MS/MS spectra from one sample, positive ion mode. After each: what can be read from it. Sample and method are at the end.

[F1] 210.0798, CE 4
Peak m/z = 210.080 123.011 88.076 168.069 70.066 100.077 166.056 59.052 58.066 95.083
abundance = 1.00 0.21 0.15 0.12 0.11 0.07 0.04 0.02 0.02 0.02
ann = [C7H16NO4S+ precursor] [C3H7O3S+ (C4H9NO lost)] [C4H10NO+ (C3H6O3S lost)] [C5H14NO3S+ (C2H2O lost)] [C4H8N+ (C3H8O4S lost)] [C5H10NO+ methylene-morpholinium] - - [C3H8N+ (C4H8O4S lost)] -
Interpretation: Likely 3[N-Morpholino]propane sulfonic acid, O=S(=O)(O)CCCN1CCOCC1 (C7H15NO4S, [M+H]+). Class: Oxazinanes.
Ranked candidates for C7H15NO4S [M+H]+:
3[N-Morpholino]propane sulfonic acid, O=S(=O)(O)CCCN1CCOCC1 (0.79)
not listed (0.21)

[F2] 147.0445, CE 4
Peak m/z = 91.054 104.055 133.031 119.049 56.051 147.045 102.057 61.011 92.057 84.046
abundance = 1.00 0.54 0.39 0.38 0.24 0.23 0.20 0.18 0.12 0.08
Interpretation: The ion is C9H7O2+. Some main peaks are unassigned, so the spectrum may be mixed.

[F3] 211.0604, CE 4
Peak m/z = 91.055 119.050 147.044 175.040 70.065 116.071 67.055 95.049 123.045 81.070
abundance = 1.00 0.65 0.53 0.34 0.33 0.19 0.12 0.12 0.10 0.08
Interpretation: Precursor loses 2 H2O to 175.040, CH2O2 + H2O to 147.044. Small ions: 123.045 C7H7O2+, 91.055 C7H7+, 81.070 C6H9+, 67.055 C5H7+. Often a marker: 91.055 (benzyl or tropylium); isomers are possible.

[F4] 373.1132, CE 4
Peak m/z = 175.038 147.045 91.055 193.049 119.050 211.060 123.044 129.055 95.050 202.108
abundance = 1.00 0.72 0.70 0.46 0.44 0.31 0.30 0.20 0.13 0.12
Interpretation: Precursor loses C6H10O5 to 211.060, C6H12O6 to 193.049. Small ions: 129.055 C6H9O3+.

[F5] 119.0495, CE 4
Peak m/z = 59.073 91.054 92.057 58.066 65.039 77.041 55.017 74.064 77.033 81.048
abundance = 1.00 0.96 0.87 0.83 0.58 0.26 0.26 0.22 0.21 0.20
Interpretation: The ion is C8H7O+. May be an in-source fragment.

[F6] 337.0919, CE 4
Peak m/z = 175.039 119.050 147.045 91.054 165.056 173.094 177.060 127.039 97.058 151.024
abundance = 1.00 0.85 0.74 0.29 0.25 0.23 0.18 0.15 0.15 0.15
ann = [C10H7O3+ (C6H10O5 lost)] [C8H7O+] [C9H7O2+ (C7H10O6 lost)] [C7H7+] - - - [C6H7O3+] - [C4H7O6+ (C12H10O2 lost)]
Interpretation: Ion formula probably C16H17O8+.

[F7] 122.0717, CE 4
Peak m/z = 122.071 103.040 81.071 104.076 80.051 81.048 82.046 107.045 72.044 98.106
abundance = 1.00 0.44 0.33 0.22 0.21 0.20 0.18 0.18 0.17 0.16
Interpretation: Ion formula probably C6H8N3+. This spectrum alone may not be enough to confirm it. Some main peaks are unassigned, so the spectrum may be mixed.

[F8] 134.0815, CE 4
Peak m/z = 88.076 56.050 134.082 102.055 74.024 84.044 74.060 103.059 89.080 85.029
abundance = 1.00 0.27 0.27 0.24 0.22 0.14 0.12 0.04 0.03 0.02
ann = [C4H10NO+ (CH2O2 lost)] [C3H6N+ (C2H6O3 lost)] [C5H12NO3+ precursor] [C4H8NO2+ (CH4O lost)] [C2H4NO2+ (C3H8O lost)] - [C3H8NO+ (C2H4O2 lost)] - - -
Interpretation: Likely 2-amino-4-methoxybutanoic acid, COCCC(N)C(=O)O (C5H11NO3, [M+H]+).
Ranked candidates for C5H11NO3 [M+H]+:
2-amino-4-methoxybutanoic acid, COCCC(N)C(=O)O (0.72)
O-methyl-threonine, COC(C)C(N)C(=O)O (0.05)
not listed (0.23)

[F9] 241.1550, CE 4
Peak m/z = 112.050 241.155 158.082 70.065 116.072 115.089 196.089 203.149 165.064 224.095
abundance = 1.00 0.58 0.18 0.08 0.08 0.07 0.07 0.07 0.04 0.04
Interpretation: Ion formula probably C12H21N2O3+. Some main peaks are unassigned, so the spectrum may be mixed.

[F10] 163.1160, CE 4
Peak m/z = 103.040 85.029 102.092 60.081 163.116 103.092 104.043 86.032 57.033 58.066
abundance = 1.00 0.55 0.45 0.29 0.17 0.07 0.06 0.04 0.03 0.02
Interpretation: The ion is C7H16NO3+. The selected precursor is its M+1 isotope peak.

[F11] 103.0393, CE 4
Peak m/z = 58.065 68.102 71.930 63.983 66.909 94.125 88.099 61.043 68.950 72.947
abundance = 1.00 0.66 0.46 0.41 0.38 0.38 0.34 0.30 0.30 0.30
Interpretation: The ion is C4H7O3+. May be an in-source fragment.

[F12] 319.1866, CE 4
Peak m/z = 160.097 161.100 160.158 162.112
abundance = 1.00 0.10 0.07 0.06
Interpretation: Possibly a dimer of the ion at 160.097. Small ions: 160.097 C7H14NO3+. Candidate ion formulas, none certain: C14H27N2O6+ (58% of fragment height).

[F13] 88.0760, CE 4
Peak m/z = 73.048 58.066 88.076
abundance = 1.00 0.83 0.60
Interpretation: The ion is C4H10NO+. May be an in-source fragment.

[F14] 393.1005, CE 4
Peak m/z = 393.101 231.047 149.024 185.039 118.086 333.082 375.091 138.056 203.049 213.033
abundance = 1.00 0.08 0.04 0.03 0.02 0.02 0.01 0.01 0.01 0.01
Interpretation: Ion formula probably C13H22NaO12+.

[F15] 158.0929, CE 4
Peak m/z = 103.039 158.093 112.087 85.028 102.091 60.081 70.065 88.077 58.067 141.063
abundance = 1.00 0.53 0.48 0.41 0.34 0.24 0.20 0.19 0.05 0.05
ann = - [C6H12N3O2+ precursor] [C5H10N3+ (CH2O2 lost)] [C4H5O2+ (C2H7N3 lost)] [C5H12NO+ (CN2O lost)] [C3H10N+ (C3H2N2O2 lost)] [C4H8N+ (C2H4N2O2 lost)] [C4H10NO+ (C2H2N2O lost)] - -
Interpretation: Ion C6H12N3O2+, likely [M+H]+ of C6H11N3O2; structure open.
